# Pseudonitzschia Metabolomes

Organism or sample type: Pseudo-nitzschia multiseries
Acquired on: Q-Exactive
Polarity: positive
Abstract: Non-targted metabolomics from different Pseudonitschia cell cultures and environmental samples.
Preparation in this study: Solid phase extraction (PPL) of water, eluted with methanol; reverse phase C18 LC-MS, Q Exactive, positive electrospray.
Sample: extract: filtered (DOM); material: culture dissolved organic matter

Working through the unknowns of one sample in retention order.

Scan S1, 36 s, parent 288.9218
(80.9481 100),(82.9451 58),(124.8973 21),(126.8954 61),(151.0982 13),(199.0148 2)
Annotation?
Likely inorganic or metal-containing ion.

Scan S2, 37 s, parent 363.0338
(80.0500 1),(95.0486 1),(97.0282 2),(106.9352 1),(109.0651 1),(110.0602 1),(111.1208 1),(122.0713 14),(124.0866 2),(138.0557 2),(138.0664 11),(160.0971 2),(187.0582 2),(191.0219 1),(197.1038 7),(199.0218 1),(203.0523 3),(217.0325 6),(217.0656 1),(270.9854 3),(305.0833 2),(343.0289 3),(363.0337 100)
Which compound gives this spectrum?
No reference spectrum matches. Formula: undetermined. Precursor loses HF to 343.0289. Low-mass fragments fit 160.0971 C7H14NO3+, 138.0664 C6H8N3O+, 138.0557 C7H8NO2+, 124.0866 C6H10N3+, 122.0713 C6H8N3+, 110.0602 C6H8NO+, 109.0651 C7H9O+, 97.0282 C5H5O2+, 80.0500 C5H6N+.

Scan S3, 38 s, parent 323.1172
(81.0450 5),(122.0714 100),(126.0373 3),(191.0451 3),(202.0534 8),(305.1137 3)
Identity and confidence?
Tentatively Cc1ncc(C[n+]2csc(CCOC(=O)CO)c2C)c(N)n1 (C14H19N4O3S, [M]+).
Annotated peaks: 202.0534 = C8H12NO3S+ (loss of C6H7N3) | 122.0714 = C6H8N3+ | 81.0450 = C4H5N2+
Structure candidates for C14H19N4O3S [M]+, most likely first: Cc1ncc(C[n+]2csc(CCOC(=O)CO)c2C)c(N)n1 (0.50) | none of these (0.50)

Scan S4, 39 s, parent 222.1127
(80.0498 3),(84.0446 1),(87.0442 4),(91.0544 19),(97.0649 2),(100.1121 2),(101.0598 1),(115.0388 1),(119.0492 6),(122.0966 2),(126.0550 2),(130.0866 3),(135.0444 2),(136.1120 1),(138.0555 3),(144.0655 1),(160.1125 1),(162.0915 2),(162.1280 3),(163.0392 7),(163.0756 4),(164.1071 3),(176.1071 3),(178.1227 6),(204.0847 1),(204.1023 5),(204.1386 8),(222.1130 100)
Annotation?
Ion C12H16NO3+, likely [M+H]+ of C12H15NO3; structure open.
Annotated peaks: 222.1130 = precursor | 204.1023 = C12H14NO2+ (loss of H2O) | 178.1227 = C11H16NO+ (loss of CO2) | 176.1071 = C11H14NO+ (loss of CH2O2) | 164.1071 = C10H14NO+ (loss of C2H2O2) | 163.0756 = C10H11O2+ (loss of C2H5NO) | 163.0392 = C9H7O3+ (loss of C3H9N) | 162.0915 = C10H12NO+ (loss of C2H4O2) | 160.1125 = C11H14N+ (loss of CH2O3) | 144.0655 = C6H10NO3+ (loss of C6H6) | 138.0555 = C7H8NO2+ (loss of C5H8O) | 136.1120 = C9H14N+ (loss of C3H2O3) | 135.0444 = C8H7O2+ (loss of C4H9NO) | 130.0866 = C6H12NO2+ (loss of C6H4O) | 126.0550 = C6H8NO2+ (loss of C6H8O) | 122.0966 = C8H12N+ (loss of C4H4O3) | 119.0492 = C8H7O+ (loss of C4H9NO2) | 115.0388 = C5H7O3+ (loss of C7H9N) | 101.0598 = C5H9O2+ (loss of C7H7NO) | 97.0649 = C6H9O+ (loss of C6H7NO2) | 91.0544 = C7H7+ (loss of C5H9NO3) | 87.0442 = C4H7O2+ (loss of C8H9NO) | 84.0446 = C4H6NO+ (loss of C8H10O2) | 80.0498 = C5H6N+ (loss of C7H10O3)

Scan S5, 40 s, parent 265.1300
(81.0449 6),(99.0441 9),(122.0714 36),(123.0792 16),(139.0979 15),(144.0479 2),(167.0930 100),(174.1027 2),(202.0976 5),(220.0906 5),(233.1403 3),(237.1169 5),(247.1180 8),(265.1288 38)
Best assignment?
Ion C12H17N4O3+, likely [M+H]+ of C12H16N4O3; structure open.
Annotated peaks: 265.1288 = precursor | 202.0976 = C11H12N3O+ (loss of CH5NO2) | 167.0930 = C7H11N4O+ (loss of C5H6O2) | 139.0979 = C6H11N4+ (loss of C6H6O3) | 123.0792 = C6H9N3+• | 122.0714 = C6H8N3+ (loss of C6H9NO3) | 99.0441 = C5H7O2+ (loss of C7H10N4O) | 81.0449 = C4H5N2+ (loss of C8H12N2O3)

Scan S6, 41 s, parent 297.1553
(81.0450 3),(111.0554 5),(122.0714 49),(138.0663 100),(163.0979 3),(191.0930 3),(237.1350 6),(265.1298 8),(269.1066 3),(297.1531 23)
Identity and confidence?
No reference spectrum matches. Formula candidates: C13H21N4O4+ (86% of fragment height). Low-mass fragments fit 138.0663 C6H8N3O+, 122.0714 C6H8N3+.

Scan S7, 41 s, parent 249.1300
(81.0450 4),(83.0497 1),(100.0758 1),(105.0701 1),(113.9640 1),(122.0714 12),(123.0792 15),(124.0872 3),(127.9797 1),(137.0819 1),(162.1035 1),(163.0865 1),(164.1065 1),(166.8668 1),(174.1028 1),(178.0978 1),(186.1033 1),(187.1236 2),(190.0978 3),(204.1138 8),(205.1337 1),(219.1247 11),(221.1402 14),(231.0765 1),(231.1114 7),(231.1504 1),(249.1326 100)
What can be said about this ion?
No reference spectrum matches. Formula: undetermined. Low-mass fragments fit 174.1028 C10H12N3+.

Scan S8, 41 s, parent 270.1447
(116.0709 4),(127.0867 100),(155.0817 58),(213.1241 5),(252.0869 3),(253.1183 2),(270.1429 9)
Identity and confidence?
Tentatively Gly-Pro-Pro, NCC(=O)N1CCCC1C(=O)N1CCCC1C(=O)O or a related isomer (C12H19N3O4, [M+H]+).
Annotated peaks: 270.1429 = precursor | 213.1241 = C10H17N2O3+ (loss of C2H3NO) | 155.0817 = C7H11N2O2+ (loss of C5H9NO2) | 127.0867 = C6H11N2O+ (loss of C6H9NO3) | 116.0709 = C5H10NO2+ (loss of C7H10N2O2)
Structure candidates for C12H19N3O4 [M+H]+, most likely first: Gly-Pro-Pro, NCC(=O)N1CCCC1C(=O)N1CCCC1C(=O)O (0.44) | none of these (0.56)
